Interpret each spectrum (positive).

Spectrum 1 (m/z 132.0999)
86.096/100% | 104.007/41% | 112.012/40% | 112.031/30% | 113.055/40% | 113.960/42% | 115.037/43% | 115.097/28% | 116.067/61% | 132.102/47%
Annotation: The ion is C6H14NO2+. A better scan would help confirm this. Much of the strong signal is not assigned to this ion. Retention time: 53 s.

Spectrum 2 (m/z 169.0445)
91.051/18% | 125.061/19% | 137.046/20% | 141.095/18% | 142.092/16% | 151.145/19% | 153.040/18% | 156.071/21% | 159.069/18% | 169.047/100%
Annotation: Ion formula probably C6H10NaO4+. Another ion of the same compound would help confirm this. Much of the strong signal is not assigned to this ion. Retention time: 73 s.

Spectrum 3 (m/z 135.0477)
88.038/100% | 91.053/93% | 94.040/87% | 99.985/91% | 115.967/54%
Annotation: Ion formula probably C5H11O2S+. Much of the strong signal is not assigned to this ion. Retention time: 106 s.

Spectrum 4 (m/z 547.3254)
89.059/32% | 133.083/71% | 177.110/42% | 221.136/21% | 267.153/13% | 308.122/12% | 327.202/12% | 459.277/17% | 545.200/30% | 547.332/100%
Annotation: Ion formula probably C24H51O13+. A better scan would help confirm this. Retention time: 171 s.

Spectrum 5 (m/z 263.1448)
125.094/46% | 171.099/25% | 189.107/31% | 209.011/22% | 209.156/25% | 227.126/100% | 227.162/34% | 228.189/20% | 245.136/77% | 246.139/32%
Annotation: Ion formula probably C12H23O6+. A better scan would help confirm this. Much of the strong signal is not assigned to this ion. Retention time: 180 s.

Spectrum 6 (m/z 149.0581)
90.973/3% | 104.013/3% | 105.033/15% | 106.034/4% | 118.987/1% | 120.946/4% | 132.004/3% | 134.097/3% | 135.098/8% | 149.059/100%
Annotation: Ion formula probably C9H9O2+. May be an in-source fragment. Retention time: 201 s.

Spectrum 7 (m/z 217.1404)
97.102/19% "C7H13+" | 107.085/14% "C8H11+" | 125.095/44% "C8H13O+ (C3H8O3 lost)" | 126.097/7% | 135.079/14% "C9H11O+ (C2H10O3 lost)" | 153.093/16% "C9H13O2+ (C2H8O2 lost)" | 171.138/8% "C10H19O2+ (CH2O2 lost)" | 189.111/8% "C9H17O4+ (C2H4 lost)" | 199.133/64% "C11H19O3+ (H2O lost)" | 217.143/100% "C11H21O4+ precursor"
Annotation: Ion formula probably C11H21O4+. A better scan would help confirm this. Retention time: 261 s.
Ranked candidates for C11H20O4 [M+H]+: azelaic acid monoethyl ester, CCOC(=O)CCCCCCCC(=O)O (43%); something else (57%)

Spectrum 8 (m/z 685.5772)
240.230/100% "C15H30NO+" | 267.124/31% | 343.292/28% "C19H39N2O3+" | 361.210/22% | 363.246/20% | 365.281/26% | 365.309/28% | 426.209/21% | 670.363/25% | 685.581/23% "C38H77N4O6+ precursor"
Annotation: [2M+H]+ of C19H38N2O3; a weak lead is Lauramidopropyl betaine, CCCCCCCCCCCC(=O)NCCC[N+](C)(C)CC(=O)[O-] or something close to it. Another ion of the same compound would help confirm this. Retention time: 280 s.

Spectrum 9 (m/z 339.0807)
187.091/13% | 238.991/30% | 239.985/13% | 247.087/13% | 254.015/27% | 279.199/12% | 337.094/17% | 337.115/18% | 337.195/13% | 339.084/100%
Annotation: Ion formula probably C17H16NaO6+. A better scan would help confirm this. Retention time: 283 s.

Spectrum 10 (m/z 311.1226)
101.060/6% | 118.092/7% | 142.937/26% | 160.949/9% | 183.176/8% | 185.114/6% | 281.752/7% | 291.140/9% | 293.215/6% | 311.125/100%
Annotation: Ion formula probably C14H19N2O6+. This spectrum alone may not be enough to confirm it. Retention time: 311 s.

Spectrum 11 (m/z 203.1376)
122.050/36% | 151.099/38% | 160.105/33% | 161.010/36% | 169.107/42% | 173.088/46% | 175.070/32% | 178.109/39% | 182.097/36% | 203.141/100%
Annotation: Ion formula probably C12H20NaO+. Another ion of the same compound would help confirm this. Much of the strong signal is not assigned to this ion. Retention time: 323 s.

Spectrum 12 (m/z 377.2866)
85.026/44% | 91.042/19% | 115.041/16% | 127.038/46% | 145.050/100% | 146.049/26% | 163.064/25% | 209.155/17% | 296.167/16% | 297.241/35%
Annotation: Ion formula probably C20H41O6+. Much of the strong signal is not assigned to this ion. Retention time: 353 s.

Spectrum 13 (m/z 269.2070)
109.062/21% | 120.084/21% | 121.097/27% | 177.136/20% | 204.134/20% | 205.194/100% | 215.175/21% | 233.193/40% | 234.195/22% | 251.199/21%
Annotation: Ion formula probably C16H29O3+. A better scan would help confirm this. Much of the strong signal is not assigned to this ion. Retention time: 367 s.

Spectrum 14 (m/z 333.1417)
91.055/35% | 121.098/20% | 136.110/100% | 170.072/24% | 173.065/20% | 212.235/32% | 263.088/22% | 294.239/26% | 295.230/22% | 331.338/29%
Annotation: Ion formula probably C20H22NaO3+. Another ion of the same compound would help confirm this. Retention time: 368 s.

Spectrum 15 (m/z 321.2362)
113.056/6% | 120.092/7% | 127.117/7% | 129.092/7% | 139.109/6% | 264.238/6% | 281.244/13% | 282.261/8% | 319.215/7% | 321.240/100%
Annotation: Ion formula probably C18H34NaO3+. Another ion of the same compound would help confirm this. Retention time: 370 s.

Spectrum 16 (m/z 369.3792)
142.941/7% | 155.136/7% | 171.101/10% | 227.049/7% | 263.081/7% | 324.325/88% "C21H42NO+ (C2H7N lost)" | 325.327/24% | 338.244/7% | 341.179/9% | 369.383/100% "C23H49N2O+ precursor"
Annotation: Likely Stearamidopropyl dimethylamine, CCCCCCCCCCCCCCCCCC(=O)NCCCN(C)C or a close isomer (C23H48N2O, [M+H]+). A better scan would help confirm this. Retention time: 390 s.
Ranked candidates for C23H48N2O [M+H]+: Stearamidopropyl dimethylamine, CCCCCCCCCCCCCCCCCC(=O)NCCCN(C)C (76%); something else (24%)

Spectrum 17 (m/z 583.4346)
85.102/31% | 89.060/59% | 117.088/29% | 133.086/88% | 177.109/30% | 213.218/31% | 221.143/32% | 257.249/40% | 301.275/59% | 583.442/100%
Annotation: [M+H]+ of C30H62O10; a weak lead is Polidocanol, CCCCCCCCCCCCOCCOCCOCCOCCOCCOCCOCCOCCOCCO or something close to it. Retention time: 396 s.

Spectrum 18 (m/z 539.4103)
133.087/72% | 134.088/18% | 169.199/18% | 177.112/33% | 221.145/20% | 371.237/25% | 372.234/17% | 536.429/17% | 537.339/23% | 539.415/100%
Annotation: Ion formula probably C28H59O9+. Retention time: 398 s.

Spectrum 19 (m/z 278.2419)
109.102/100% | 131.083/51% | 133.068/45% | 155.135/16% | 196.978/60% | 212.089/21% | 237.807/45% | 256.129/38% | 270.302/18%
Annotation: The ion is C16H33NNaO+. Another ion of the same compound would help confirm this. Retention time: 437 s.

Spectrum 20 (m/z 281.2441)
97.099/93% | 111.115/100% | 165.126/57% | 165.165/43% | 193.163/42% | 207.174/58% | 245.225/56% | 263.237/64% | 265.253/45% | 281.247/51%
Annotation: The ion is C18H33O2+. A better scan would help confirm this. Much of the strong signal is not assigned to this ion. Retention time: 449 s.

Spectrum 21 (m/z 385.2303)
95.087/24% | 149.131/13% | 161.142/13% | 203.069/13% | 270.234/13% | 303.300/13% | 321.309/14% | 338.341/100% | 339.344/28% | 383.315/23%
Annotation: Ion formula probably C22H34NaO4+. Another ion of the same compound would help confirm this. Retention time: 490 s.

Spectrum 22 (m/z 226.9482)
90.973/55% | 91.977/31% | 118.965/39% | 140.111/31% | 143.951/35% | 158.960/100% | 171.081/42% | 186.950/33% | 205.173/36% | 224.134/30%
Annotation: Likely inorganic or metal-containing ion. A better scan would help confirm this. Retention time: 493 s.

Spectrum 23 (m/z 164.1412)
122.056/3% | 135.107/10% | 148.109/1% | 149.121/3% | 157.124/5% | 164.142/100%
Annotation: Ion formula probably C11H18N+. A better scan would help confirm this. Retention time: 580 s.

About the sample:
Source: Homo sapiens
MS platform: maXis
Extract: ethanol-water (1:1)
Time: 4 months after first collection (Time2)
Method: maXis Impact, ESI positive
Material: hand skin swab
Study: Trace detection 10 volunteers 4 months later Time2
